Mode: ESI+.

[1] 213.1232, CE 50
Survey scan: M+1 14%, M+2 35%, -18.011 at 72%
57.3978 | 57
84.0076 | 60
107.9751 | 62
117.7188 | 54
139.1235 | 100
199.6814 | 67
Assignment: Best ion formula, uncertain: C10H17N2O3+. A better scan would help confirm this. Much of the strong signal is not assigned to this ion. tR 19.4 min.

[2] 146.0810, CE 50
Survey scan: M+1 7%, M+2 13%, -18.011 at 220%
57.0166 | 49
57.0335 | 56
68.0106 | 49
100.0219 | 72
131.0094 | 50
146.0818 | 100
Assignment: Ion formula C6H12NO3+; adduct and structure open. A better scan would help confirm this. Much of the strong signal is not assigned to this ion. tR 19.4 min.

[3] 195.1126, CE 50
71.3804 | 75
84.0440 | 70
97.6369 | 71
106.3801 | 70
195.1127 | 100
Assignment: Ion formula C10H15N2O2+; adduct and structure open. A better scan would help confirm this. Much of the strong signal is not assigned to this ion. The spectrum may be mixed. tR 19.4 min.

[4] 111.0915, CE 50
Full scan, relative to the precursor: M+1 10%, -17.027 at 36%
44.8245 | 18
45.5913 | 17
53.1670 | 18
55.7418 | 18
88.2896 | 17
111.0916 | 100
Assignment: Ion formula C6H11N2+; adduct and structure open. A better scan would help confirm this. tR 19.4 min.

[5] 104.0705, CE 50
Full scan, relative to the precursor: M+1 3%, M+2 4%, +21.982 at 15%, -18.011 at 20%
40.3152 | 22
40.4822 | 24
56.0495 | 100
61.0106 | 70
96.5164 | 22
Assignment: Ion C4H10NO2+, likely [M+H]+ of C4H9NO2; structure open. tR 19.4 min.

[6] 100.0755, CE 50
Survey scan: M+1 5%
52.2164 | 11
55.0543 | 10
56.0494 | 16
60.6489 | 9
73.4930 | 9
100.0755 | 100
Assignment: Ion formula C5H10NO+; adduct and structure open. tR 19.4 min.

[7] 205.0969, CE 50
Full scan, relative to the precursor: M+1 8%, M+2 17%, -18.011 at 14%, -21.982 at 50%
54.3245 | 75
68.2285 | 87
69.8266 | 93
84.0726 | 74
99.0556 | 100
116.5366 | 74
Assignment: Ion formula C11H13N2O2+; adduct and structure open. A better scan would help confirm this. Much of the strong signal is not assigned to this ion. tR 19.4 min.

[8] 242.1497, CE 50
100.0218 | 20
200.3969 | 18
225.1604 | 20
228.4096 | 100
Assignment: Best ion formula, uncertain: C11H20N3O3+. Another ion of the same compound would help confirm this. Much of the strong signal is not assigned to this ion. The spectrum may be mixed. tR 19.4 min.

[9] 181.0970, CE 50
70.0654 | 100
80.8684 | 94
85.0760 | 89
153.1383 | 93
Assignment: Best ion formula, uncertain: C9H13N2O2+. The spectrum may be mixed. tR 19.4 min.
Annotated peaks: 85.0760: C4H9N2+ | 70.0654: C4H8N+

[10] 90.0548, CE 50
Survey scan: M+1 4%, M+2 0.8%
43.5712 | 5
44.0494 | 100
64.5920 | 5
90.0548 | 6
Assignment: Ion formula C3H8NO2+; adduct and structure open. A better scan would help confirm this. tR 19.4 min.
Annotated peaks: 90.0548: precursor | 44.0494: C2H6N+
Ranked candidates for C3H7NO2 [M+H]+: 0.31 Alanine, CC(N)C(=O)O | 0.03 Sarcosine, CNCC(=O)O | 0.66 none of these

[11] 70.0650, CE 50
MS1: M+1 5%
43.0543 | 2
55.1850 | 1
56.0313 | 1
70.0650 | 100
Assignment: Ion formula C4H8N+; adduct and structure open. A better scan would help confirm this. tR 19.4 min.

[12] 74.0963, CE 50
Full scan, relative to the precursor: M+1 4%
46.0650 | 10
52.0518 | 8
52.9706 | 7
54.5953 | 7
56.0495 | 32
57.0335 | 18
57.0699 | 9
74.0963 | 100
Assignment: Ion C4H12N+, likely [M+H]+ of C4H11N; structure open. tR 19.4 min.

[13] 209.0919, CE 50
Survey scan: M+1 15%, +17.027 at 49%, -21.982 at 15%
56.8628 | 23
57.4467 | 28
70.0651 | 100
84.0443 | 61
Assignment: Ion formula C10H13N2O3+; adduct and structure open. A better scan would help confirm this. tR 19.4 min.
Annotated peaks: 84.0443: C4H6NO+ | 70.0651: C4H8N+

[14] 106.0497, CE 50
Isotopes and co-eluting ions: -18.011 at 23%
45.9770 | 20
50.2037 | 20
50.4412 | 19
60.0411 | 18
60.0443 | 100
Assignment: Ion C3H8NO3+, likely [M+H]+ of C3H7NO3; structure open. tR 19.4 min.
Annotated peaks: 60.0443: C2H6NO+
Ranked candidates for C3H7NO3 [M+H]+: 0.26 SERINE, NC(CO)C(=O)O | 0.05 Isoserine, NCC(O)C(=O)O | 0.69 none of these

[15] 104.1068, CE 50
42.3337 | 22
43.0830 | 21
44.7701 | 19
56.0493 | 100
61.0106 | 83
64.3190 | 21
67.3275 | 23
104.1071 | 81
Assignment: Best ion formula, uncertain: C5H14NO+. Much of the strong signal is not assigned to this ion. The spectrum may be mixed. tR 19.4 min.

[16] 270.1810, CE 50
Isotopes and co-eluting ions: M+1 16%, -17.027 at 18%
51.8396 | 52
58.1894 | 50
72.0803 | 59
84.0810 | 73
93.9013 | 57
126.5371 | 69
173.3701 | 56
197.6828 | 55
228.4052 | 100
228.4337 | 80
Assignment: Ion formula C13H24N3O3+; adduct and structure open. A better scan would help confirm this. Much of the strong signal is not assigned to this ion. tR 19.4 min.

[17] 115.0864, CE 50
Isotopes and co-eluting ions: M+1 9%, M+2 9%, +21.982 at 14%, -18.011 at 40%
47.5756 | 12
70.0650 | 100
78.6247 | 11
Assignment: Ion formula C5H11N2O+; adduct and structure open. Class: Carboxylic acids and derivatives. A better scan would help confirm this. tR 19.4 min.
Annotated peaks: 70.0650: C4H8N+
Ranked candidates: 0.30 Ornithine, NCCCC(N)C(=O)O as [M+H-H2O]+ | 0.07 prolinamide, NC(=O)C1CCCN1 as [M+H]+ | 0.03 3-aminopiperidin-2-one, NC1CCCNC1=O as [M+H]+ | 0.60 none of these

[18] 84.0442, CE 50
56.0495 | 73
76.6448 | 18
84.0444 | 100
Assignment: Ion formula C4H6NO+; adduct and structure open. A better scan would help confirm this. The spectrum may be mixed. tR 19.4 min.
Annotated peaks: 84.0444: precursor | 56.0495: C3H6N+

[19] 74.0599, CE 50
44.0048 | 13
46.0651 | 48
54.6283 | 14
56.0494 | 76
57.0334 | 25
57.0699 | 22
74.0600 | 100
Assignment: Ion C3H8NO+, likely [M+H]+ of C3H7NO; structure open. The spectrum may be mixed. tR 19.4 min.
Annotated peaks: 74.0600: precursor | 57.0334: C3H5O+ | 56.0494: C3H6N+ | 46.0651: C2H8N+
Ranked candidates for C3H7NO [M+H]+: 0.25 Propanamide, CCC(N)=O | 0.07 Acetone oxime, CC(C)=NO | 0.06 N-Methylacetamide, CNC(C)=O | 0.62 none of these

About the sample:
Acquired on: Thermo Orbitrap Exploris 240
Run type: blank
Sample: material: Bacterial cells
Title: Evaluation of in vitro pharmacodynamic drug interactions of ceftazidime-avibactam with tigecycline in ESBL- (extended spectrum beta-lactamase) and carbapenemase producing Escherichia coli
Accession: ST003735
